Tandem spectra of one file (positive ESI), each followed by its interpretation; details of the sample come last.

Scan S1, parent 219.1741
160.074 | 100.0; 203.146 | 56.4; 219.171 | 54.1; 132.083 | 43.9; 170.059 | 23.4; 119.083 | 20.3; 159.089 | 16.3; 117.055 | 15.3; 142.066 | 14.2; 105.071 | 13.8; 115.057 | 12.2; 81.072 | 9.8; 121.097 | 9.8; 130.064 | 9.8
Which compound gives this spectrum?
Unknown. RT = 0.7 min

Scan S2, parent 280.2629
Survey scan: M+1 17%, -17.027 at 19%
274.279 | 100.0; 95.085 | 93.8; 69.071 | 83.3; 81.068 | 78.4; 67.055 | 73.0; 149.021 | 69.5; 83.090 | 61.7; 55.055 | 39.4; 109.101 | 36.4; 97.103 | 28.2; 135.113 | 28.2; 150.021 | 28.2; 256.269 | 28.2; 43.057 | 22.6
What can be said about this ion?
The ion is C18H34NO+. A better scan would help confirm this. Much of the strong signal is not assigned to this ion. RT = 0.7 min

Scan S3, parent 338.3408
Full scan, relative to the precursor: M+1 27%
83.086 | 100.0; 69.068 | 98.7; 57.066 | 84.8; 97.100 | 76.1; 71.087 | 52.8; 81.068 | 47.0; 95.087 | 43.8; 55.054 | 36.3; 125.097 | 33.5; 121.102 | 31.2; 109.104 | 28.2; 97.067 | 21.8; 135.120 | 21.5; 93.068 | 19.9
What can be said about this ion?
The ion is C22H44NO+. A better scan would help confirm this. RT = 0.7 min

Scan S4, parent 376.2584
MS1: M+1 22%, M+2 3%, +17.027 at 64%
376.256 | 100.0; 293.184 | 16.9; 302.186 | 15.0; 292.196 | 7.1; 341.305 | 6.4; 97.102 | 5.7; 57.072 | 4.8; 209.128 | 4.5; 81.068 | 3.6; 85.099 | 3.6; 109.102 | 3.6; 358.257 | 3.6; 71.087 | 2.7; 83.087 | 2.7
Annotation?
Likely CC(C)(C)C(=O)Nc1cc(NC(=O)C(C)(C)C)cc(NC(=O)C(C)(C)C)c1 (C21H33N3O3, [M+H]+). A better scan would help confirm this. RT = 0.7 min.
Structure candidates for C21H33N3O3 [M+H]+, most likely first: 72% CC(C)(C)C(=O)Nc1cc(NC(=O)C(C)(C)C)cc(NC(=O)C(C)(C)C)c1; 28% not listed

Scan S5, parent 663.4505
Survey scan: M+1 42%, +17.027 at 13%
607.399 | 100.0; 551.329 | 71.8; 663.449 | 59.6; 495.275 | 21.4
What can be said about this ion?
Tentatively Tris(2,4-di-tert-butylphenyl)phosphate, CC(C)(C)c1ccc(OP(=O)(Oc2ccc(C(C)(C)C)cc2C(C)(C)C)Oc2ccc(C(C)(C)C)cc2C(C)(C)C)c(C(C)(C)C)c1 (C42H63O4P, [M+H]+). RT = 0.7 min

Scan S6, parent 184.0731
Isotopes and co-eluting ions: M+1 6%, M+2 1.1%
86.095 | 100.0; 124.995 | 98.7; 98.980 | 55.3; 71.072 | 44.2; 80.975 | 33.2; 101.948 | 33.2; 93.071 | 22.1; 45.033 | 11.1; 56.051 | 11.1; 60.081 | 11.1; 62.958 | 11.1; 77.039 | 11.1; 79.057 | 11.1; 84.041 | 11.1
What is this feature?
The ion is C5H15NO4P+. A better scan would help confirm this. Much of the strong signal is not assigned to this ion. RT = 0.7 min

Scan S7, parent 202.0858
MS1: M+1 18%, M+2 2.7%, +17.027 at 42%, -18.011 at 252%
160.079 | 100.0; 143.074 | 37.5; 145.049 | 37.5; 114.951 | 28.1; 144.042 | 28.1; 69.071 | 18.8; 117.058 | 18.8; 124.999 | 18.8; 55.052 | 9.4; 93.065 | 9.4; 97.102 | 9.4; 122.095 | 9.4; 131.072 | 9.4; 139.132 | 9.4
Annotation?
Ion formula probably C12H12NO2+. A better scan would help confirm this. Much of the strong signal is not assigned to this ion. RT = 0.7 min

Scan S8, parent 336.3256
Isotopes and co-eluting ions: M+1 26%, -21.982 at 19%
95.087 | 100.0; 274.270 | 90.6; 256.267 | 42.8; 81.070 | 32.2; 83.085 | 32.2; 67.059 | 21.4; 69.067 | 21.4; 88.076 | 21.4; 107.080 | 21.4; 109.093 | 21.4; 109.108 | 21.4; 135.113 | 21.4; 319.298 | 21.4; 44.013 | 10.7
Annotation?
Ion formula probably C22H42NO+. Much of the strong signal is not assigned to this ion. RT = 0.7 min

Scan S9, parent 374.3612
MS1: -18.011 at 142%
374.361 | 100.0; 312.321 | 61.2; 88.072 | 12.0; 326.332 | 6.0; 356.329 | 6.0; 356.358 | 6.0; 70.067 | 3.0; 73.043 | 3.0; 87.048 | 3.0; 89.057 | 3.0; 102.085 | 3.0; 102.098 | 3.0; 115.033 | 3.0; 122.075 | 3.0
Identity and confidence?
Ion formula probably C22H48NO3+. This ion alone may not settle the call. RT = 0.7 min

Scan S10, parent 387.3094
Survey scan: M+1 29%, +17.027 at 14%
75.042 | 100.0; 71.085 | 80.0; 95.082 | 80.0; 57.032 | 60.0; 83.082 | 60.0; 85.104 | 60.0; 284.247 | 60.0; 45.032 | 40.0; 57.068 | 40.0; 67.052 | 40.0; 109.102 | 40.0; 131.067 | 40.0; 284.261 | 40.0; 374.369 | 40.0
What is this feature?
Ion formula probably C22H43O5+. Much of the strong signal is not assigned to this ion. RT = 0.7 min

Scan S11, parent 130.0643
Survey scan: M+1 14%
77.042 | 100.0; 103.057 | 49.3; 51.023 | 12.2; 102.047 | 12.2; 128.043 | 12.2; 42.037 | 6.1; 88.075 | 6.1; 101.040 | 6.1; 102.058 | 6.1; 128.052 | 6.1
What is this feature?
Low-mass fragments fit 51.023 C4H3+. RT = 0.7 min

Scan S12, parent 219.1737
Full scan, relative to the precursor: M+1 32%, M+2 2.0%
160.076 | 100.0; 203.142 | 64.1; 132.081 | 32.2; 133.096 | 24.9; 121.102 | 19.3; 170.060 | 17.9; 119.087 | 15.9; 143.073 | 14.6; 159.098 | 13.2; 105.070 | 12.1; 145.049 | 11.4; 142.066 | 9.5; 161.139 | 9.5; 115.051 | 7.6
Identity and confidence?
Low-mass fragments fit 121.102 C9H13+, 105.070 C8H9+. RT = 0.7 min

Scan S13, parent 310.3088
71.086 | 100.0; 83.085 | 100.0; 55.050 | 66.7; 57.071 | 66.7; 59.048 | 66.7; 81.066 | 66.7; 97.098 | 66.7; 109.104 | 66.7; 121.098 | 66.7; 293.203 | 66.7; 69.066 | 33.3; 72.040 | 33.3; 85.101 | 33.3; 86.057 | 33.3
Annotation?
Ion formula probably C20H40NO+. Much of the strong signal is not assigned to this ion. RT = 0.7 min

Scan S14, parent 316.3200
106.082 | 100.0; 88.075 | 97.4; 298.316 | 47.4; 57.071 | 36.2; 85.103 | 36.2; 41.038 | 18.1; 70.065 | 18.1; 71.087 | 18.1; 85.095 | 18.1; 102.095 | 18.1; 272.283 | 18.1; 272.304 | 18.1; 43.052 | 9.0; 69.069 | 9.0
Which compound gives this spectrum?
Low-mass fragments fit 88.075 C4H10NO+, 57.071 C4H9+, 41.038 C3H5+. RT = 0.7 min

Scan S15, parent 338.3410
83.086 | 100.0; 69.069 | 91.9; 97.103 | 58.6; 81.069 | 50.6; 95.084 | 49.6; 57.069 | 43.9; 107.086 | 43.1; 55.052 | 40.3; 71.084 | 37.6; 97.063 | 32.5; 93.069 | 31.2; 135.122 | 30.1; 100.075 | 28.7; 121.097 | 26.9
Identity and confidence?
Likely the lipid FA 22:1 amide (C22H43NO, [M+H]+). RT = 0.7 min

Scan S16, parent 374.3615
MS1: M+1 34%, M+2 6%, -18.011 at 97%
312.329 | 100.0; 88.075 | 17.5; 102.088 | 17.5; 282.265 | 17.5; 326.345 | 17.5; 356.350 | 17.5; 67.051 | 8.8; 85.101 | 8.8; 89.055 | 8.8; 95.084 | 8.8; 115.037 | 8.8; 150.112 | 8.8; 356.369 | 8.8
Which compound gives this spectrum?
Precursor loses H2O to 356.350. Low-mass fragments fit 150.112 C6H16NO3+, 88.075 C4H10NO+, 85.101 C6H13+. RT = 0.7 min

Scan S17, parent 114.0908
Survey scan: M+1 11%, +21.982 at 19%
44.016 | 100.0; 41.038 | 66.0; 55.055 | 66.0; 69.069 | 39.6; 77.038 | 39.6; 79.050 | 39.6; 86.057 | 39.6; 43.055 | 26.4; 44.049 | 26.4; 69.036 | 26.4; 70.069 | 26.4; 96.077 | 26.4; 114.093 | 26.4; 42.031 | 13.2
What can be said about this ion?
Ion formula probably C6H12NO+. This spectrum alone may not be enough to confirm it. RT = 0.7 min

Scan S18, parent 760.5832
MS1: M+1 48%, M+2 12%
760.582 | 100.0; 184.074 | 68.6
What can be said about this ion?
Likely formula C42H82NO8P ([M+H]+, ion C42H83NO8P+). Likely class: Glycerophospholipids. RT = 0.7 min

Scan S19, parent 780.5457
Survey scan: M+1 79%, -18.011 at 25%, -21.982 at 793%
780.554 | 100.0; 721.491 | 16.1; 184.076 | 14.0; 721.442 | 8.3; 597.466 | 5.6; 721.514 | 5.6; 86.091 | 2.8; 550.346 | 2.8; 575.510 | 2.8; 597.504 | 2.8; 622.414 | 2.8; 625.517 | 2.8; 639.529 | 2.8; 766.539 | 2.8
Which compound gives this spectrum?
Ion formula probably C44H79NO8P+. A better scan would help confirm this. RT = 0.7 min

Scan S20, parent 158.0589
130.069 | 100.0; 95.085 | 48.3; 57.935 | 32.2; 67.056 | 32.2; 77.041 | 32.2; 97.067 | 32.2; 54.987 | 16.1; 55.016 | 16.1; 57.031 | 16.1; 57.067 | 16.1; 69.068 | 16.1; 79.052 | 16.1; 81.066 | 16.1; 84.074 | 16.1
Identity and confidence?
Ion formula probably C10H8NO+. A better scan would help confirm this. Much of the strong signal is not assigned to this ion. RT = 0.7 min

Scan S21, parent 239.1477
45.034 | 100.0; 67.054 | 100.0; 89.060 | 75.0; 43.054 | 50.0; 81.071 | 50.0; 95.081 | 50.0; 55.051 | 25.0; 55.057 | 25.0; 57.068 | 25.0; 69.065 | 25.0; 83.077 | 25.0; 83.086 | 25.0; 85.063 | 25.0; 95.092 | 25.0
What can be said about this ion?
Ion formula probably C10H23O6+. A better scan would help confirm this. The spectrum may be mixed. RT = 0.7 min

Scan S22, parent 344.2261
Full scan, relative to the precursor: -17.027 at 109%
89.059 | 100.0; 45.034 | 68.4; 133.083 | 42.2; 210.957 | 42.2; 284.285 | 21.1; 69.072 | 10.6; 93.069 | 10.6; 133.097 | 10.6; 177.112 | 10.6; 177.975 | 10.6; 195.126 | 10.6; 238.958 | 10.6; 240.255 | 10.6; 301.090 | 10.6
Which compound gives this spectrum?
The ion is C14H34NO8+. A better scan would help confirm this. RT = 0.7 min

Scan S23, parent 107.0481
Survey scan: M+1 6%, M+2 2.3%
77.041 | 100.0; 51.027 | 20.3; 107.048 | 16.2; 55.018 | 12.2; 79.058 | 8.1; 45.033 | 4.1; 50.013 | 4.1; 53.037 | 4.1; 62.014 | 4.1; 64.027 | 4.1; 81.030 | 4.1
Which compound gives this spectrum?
Ion formula probably C7H7O+. May be an in-source fragment. RT = 0.7 min

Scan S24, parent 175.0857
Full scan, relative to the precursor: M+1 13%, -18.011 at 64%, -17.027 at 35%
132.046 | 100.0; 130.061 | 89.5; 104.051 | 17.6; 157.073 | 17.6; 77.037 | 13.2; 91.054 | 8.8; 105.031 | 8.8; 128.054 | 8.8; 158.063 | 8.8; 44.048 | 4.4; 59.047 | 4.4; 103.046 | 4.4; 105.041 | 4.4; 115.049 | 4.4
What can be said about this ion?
Likely formula C10H10N2O ([M+H]+, ion C10H11N2O+). Much of the strong signal is not assigned to this ion. RT = 0.7 min

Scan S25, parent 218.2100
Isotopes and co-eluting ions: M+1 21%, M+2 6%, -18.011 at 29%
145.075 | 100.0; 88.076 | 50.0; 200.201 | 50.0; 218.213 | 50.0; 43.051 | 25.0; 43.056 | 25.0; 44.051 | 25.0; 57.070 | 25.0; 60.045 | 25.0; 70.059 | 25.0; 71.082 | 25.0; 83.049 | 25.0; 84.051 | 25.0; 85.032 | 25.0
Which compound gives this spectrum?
Precursor loses H2O to 200.201. Low-mass fragments fit 88.076 C4H10NO+, 60.045 C2H6NO+, 57.070 C4H9+. RT = 0.7 min

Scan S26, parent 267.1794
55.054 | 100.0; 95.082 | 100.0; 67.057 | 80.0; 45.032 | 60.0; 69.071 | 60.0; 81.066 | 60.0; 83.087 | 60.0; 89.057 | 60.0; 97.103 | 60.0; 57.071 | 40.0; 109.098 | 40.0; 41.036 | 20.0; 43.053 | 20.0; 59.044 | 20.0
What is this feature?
Low-mass fragments fit 69.071 C5H9+, 55.054 C4H7+, 45.032 C2H5O+. The spectrum may be mixed. RT = 0.7 min

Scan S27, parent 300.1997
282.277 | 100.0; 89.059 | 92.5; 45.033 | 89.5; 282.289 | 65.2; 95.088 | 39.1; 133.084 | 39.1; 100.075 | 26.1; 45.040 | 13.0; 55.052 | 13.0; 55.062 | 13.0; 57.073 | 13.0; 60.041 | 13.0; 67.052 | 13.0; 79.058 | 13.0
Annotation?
Ion formula probably C12H30NO7+. A better scan would help confirm this. The spectrum may be mixed. RT = 0.7 min

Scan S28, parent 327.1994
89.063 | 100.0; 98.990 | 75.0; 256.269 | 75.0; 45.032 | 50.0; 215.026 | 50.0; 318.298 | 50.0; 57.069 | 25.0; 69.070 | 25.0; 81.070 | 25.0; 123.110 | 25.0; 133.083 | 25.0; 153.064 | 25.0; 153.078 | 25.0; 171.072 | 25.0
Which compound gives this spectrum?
Ion formula probably C14H31O8+. A better scan would help confirm this. Much of the strong signal is not assigned to this ion. RT = 0.7 min

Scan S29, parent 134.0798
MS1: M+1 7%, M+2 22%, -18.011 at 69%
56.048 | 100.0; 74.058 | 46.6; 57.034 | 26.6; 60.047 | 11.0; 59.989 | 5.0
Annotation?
The ion is C5H12NO3+. This ion alone may not settle the call. RT = 0.8 min

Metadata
Source: Homo sapiens
Mass spectrometer: ABI Sciex 6600 TripleTOF
Sample: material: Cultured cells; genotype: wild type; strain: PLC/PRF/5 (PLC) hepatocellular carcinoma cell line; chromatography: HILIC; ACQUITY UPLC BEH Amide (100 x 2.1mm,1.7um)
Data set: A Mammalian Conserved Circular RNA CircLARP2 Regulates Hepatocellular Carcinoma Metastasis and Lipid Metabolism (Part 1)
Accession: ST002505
